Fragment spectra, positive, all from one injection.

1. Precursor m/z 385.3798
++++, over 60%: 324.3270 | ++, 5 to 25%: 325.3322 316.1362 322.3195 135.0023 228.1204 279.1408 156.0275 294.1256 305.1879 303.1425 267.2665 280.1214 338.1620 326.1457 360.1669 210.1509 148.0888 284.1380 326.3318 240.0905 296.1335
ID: Formula candidates: C23H49N2O2+, score 0.14. Eluted at 13.2 min.

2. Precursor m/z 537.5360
++++, over 60%: 282.2800 [C18H36NO+] | ++, 5 to 25%: 283.2833 299.3066 [C18H39N2O+] 281.2963 [C18H37N2+] 300.3099
ID: [M+H]+ of C34H68N2O2; a weak lead is N-[2-(hexadecanoylamino)ethyl]hexadecanamide, CCCCCCCCCCCCCCCC(=O)NCCNC(=O)CCCCCCCCCCCCCCC or something close to it. Eluted at 12.2 min.
Possible structures for C34H68N2O2 [M+H]+ (probability): N-[2-(hexadecanoylamino)ethyl]hexadecanamide, CCCCCCCCCCCCCCCC(=O)NCCNC(=O)CCCCCCCCCCCCCCC, p=0.66; none of these, p=0.34

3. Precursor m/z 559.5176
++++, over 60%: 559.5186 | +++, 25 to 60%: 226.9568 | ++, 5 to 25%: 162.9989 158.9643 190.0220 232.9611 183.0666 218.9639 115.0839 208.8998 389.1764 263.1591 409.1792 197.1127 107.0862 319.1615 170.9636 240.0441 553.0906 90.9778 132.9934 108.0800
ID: Best ion formula, uncertain: C34H68N2NaO2+. This ion alone may not settle the call. Some main peaks are unassigned, so the spectrum may be mixed. Eluted at 12.8 min.

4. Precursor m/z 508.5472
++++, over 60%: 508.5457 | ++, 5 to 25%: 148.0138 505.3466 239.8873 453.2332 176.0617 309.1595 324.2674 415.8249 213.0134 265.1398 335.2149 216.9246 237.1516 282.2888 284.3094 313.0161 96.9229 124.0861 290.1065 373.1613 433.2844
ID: Best ion formula, uncertain: C34H70NO+. A better scan would help confirm this. Some main peaks are unassigned, so the spectrum may be mixed. Eluted at 12.5 min.

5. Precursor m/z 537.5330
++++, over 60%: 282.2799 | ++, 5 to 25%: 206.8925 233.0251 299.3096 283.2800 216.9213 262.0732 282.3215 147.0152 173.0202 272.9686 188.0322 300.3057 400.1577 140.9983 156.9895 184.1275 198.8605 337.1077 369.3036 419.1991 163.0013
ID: Best ion formula, uncertain: C34H69N2O2+. A better scan would help confirm this. Some main peaks are unassigned, so the spectrum may be mixed. Eluted at 12.8 min.

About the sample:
Species: Porites
Instrument: maXis
Study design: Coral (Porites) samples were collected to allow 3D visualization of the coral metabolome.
Sample metadata: material: coral tissue
Data set: 3D Coral Metabolomics
Keywords: coral
MassIVE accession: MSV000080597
